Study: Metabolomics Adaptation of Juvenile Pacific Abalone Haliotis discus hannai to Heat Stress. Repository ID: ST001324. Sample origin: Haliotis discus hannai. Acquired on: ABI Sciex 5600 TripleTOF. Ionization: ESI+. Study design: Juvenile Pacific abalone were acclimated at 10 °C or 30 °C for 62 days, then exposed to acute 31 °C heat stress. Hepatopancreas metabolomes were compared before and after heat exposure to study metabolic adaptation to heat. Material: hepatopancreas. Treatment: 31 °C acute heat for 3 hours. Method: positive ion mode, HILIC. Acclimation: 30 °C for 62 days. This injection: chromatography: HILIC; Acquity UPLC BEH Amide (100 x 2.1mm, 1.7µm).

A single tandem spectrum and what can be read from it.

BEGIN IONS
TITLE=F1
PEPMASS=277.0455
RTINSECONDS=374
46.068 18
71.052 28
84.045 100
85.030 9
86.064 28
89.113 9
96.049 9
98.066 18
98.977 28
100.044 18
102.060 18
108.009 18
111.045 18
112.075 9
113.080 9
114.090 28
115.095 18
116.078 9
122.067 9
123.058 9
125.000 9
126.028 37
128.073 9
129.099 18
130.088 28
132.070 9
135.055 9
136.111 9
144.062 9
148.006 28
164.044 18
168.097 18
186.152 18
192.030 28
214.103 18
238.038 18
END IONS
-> Neutral losses: C5H7NO3 to 148.006. By mass alone: 85.030 C4H5O2+, 84.045 C4H6NO+. Possible markers: 84.045 (glutamate or glutamine fragment).
